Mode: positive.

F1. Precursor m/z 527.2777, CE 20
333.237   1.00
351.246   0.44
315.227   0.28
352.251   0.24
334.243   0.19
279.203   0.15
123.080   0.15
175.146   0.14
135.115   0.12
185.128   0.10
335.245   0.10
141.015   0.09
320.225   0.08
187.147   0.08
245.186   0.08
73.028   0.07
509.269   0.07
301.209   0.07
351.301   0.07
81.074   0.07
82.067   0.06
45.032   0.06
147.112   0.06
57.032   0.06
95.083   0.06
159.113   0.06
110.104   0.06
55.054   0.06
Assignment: Losses from the precursor: C6H8O6 to 351.246. Ion C27H43O10+, likely [M+H]+ of C27H42O10; structure open. This scan alone may not settle the call. Elutes at 9.4 min.
Candidates for C27H42O10 [M+H]+, with the chance of each: CC12CC(=O)C3C(CCC4CC(OC5OC(C(=O)O)C(O)C(O)C5O)CCC43C)C1CCC2C(O)CO 15% | other 85%

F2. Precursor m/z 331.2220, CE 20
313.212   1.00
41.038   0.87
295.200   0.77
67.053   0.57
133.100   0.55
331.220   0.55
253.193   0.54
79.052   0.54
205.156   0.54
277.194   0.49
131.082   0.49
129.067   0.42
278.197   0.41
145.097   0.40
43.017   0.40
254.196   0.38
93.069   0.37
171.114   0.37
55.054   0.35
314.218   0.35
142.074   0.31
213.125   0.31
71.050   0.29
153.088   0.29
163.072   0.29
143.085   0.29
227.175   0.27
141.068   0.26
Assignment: Losses from the precursor: H2O to 313.212, 2 H2O to 295.200. Fragments with one fitting formula: 55.054 C4H7+, 43.017 C2H3O+, 41.038 C3H5+. Formula candidates: C19H32NaO3+, score 0.48; C16H31N2O5+, score 0.36. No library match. Elutes at 9.3 min.

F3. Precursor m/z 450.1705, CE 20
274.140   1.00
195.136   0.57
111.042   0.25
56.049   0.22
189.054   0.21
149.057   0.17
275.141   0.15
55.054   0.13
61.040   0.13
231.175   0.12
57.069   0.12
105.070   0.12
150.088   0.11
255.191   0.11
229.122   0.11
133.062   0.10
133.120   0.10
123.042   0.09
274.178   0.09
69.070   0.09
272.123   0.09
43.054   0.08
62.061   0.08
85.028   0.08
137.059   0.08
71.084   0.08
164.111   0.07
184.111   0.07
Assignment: Losses from the precursor: C6H8O6 to 274.140. Fragments with one fitting formula: 57.069 C4H9+, 56.049 C3H6N+, 55.054 C4H7+. No formula scored well. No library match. Elutes at 9.3 min.

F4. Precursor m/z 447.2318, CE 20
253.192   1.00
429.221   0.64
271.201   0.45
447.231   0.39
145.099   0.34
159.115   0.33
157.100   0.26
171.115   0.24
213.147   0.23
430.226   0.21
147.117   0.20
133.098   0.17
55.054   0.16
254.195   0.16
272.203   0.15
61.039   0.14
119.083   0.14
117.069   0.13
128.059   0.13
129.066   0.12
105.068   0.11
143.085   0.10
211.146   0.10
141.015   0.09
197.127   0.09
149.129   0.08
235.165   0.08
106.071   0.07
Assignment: Losses from the precursor: H2O to 429.221, C6H8O6 to 271.201. Ion formula C25H35O7+; adduct and structure open. This scan alone may not settle the call. Elutes at 9.4 min.

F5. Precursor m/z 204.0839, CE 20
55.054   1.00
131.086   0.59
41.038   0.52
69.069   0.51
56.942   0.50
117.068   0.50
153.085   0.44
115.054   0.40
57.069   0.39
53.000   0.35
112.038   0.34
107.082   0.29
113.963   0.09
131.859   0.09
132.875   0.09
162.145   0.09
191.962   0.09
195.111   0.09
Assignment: Formula candidates: C12H14NS+, score 0.55. The first would be C12H13NS as [M+H]+. If C12H14NS+: main product ions: 131.086 C10H11+, 55.054 C4H7+, 41.038 C3H5+. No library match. Elutes at 9.4 min.

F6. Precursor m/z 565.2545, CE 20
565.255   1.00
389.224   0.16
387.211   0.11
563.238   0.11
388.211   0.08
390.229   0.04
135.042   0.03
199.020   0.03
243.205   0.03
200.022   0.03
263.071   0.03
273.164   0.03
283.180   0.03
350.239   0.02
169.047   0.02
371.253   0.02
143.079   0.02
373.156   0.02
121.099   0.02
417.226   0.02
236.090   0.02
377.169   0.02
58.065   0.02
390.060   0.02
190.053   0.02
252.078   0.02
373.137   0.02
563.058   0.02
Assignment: Losses from the precursor: C6H8O6 to 389.224. Best ion formula, uncertain: C27H42NaO11+. This scan alone may not settle the call. Elutes at 9.3 min.

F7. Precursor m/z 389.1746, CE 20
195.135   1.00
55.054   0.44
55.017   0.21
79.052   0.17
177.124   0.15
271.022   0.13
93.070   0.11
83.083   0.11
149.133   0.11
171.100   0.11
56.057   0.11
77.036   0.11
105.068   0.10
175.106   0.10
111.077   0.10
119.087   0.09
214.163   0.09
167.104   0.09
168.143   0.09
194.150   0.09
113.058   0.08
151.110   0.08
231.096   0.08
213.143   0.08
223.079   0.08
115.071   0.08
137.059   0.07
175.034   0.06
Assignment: Ion formula C18H29O9+; adduct and structure open. This scan alone may not settle the call. Elutes at 9.3 min.

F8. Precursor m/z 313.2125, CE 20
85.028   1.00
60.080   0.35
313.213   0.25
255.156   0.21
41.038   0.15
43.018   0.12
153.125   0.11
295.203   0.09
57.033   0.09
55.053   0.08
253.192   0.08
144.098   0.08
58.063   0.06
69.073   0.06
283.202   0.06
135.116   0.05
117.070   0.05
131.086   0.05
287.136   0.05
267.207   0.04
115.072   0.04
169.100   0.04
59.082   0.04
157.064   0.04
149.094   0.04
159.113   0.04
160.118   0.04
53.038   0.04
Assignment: Best ion formula, uncertain: C21H29O2+. This scan alone may not settle the call. Elutes at 9.3 min.

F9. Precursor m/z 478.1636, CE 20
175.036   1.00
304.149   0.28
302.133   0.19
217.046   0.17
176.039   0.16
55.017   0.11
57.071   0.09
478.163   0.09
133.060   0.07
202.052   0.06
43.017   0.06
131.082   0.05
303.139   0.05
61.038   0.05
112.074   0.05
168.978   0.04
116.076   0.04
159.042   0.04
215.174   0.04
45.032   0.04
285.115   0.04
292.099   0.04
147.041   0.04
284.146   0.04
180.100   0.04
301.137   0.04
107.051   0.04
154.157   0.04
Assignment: Losses from the precursor: C6H8O6 to 302.133. Fragments with one fitting formula: 57.071 C4H9+, 55.017 C3H3O+, 43.017 C2H3O+. No formula scored well. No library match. Elutes at 9.3 min.

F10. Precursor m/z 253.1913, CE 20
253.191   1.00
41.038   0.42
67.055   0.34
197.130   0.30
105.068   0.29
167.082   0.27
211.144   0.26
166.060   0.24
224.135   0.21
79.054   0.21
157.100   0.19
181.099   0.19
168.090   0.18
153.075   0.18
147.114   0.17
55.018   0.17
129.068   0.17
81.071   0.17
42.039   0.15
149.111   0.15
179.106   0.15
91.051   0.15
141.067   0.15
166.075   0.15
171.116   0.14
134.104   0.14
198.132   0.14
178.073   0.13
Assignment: Losses from the precursor: C3H6 to 211.144, C4H8 to 197.130. Best ion formula, uncertain: C19H25+. Another ion of the same compound would help confirm this. Elutes at 9.4 min.

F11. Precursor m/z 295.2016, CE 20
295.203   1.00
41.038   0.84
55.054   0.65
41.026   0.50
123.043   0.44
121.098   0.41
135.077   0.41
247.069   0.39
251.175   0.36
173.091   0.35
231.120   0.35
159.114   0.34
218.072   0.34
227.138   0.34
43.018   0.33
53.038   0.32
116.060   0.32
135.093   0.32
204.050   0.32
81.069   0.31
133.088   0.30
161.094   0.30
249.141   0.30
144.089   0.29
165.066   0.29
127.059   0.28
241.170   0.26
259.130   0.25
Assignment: Losses from the precursor: C5H8 to 227.138. Ion formula C21H27O+; adduct and structure open. Possibly formed in the source. Some main peaks are unassigned, so the spectrum may be mixed. Elutes at 9.3 min.

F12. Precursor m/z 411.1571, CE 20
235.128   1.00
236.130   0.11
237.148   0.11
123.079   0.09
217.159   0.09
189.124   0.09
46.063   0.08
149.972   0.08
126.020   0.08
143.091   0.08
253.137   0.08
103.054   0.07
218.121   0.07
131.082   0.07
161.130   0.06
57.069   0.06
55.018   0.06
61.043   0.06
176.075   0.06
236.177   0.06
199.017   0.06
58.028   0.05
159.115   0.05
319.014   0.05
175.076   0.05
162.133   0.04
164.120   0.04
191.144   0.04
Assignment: Losses from the precursor: C6H8O6 to 235.128. Best ion formula, uncertain: C18H28NaO9+. Another ion of the same compound would help confirm this. Elutes at 9.3 min.

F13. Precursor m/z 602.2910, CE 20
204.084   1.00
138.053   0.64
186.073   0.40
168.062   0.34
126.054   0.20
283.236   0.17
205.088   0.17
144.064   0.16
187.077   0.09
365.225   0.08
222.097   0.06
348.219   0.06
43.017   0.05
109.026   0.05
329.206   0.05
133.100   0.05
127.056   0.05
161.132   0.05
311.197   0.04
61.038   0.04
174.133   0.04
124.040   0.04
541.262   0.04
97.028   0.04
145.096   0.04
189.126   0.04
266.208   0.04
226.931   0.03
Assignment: Best ion formula, uncertain: C29H48NO10S+. Elutes at 9.4 min.

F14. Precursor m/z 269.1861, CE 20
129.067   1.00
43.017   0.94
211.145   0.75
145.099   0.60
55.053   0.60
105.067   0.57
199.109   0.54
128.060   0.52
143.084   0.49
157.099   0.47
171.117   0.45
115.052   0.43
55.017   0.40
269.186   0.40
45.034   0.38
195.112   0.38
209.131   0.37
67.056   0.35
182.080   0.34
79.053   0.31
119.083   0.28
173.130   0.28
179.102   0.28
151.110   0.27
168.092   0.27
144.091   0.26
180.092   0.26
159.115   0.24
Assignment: Best ion formula, uncertain: C19H25O+. This scan alone may not settle the call. Elutes at 9.3 min.
Candidates, with the chance of each: 7a hydroxy dhea, CC12CCC3C(C(O)C=C4CC(O)CCC43C)C1CCC2=O as [M+H-2H2O]+ 13% | CC12C=CCC=C1C=CC1C2CCC2(C)C(=O)CCC12 as [M+H]+ 3% | other 84%

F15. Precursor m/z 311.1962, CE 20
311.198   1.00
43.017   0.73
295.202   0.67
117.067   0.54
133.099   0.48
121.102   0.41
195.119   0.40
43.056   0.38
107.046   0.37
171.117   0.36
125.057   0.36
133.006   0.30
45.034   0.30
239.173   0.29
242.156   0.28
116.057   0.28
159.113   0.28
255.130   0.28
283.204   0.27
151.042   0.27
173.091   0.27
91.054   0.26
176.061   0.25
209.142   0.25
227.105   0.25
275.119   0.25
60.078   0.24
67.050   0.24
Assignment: Losses from the precursor: CO to 283.204. Best ion formula, uncertain: C21H27O2+. This scan alone may not settle the call. Elutes at 9.3 min.

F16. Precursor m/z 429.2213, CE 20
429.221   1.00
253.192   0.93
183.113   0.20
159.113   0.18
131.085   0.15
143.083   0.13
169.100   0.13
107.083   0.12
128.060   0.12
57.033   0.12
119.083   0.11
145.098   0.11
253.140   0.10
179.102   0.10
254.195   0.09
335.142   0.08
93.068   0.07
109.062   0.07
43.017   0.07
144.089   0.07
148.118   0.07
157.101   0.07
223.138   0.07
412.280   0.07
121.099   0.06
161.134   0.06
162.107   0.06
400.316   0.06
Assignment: Losses from the precursor: C6H8O6 to 253.192. Best ion formula, uncertain: C25H33O6+. This scan alone may not settle the call. Elutes at 9.4 min.

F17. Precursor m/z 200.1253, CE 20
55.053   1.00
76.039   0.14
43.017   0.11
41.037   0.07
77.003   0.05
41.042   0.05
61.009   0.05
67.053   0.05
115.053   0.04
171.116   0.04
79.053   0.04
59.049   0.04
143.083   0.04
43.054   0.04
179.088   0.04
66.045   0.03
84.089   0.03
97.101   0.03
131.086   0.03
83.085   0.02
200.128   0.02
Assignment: Main product ions: 76.039 C2H6NO2+, 55.053 C4H7+. Best ion formula, uncertain: C10H18NO3+. Elutes at 9.3 min.

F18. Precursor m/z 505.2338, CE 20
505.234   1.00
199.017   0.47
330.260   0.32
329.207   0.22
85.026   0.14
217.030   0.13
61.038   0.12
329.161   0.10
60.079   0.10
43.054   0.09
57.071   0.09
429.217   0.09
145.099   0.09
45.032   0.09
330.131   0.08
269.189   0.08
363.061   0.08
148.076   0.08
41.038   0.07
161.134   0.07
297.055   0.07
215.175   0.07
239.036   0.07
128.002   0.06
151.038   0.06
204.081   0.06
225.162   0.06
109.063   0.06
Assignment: Losses from the precursor: C6H8O6 to 329.207. Best ion formula, uncertain: C25H38NaO9+. This scan alone may not settle the call. Elutes at 9.4 min.

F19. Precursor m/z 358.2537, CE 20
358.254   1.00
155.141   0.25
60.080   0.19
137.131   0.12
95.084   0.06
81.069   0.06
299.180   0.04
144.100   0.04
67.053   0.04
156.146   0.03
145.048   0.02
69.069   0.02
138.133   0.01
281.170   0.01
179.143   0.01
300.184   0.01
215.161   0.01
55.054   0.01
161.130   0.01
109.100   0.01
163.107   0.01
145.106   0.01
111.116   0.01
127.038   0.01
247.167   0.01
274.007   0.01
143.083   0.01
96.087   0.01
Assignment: Losses from the precursor: C3H9N to 299.180. Peaks explained: 155.141 C10H19O+, 137.131 C10H17+, 60.080 C3H10N+. Tentatively the lipid CAR 12:1;O (C19H35NO5, [M+H]+). Elutes at 9.3 min.

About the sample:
Organism or sample type: Homo sapiens
MS platform: Bruker TIMS tof MS
Material: urine
Extract: FASP filtrate
Sample metadata: chromatography: Reversed phase; Bruker Intensity Solo 1.8 C18-2 (2.1 × 100 mm 1.8 μm 90 Å); factor: Metabolite peak Area
Dataset: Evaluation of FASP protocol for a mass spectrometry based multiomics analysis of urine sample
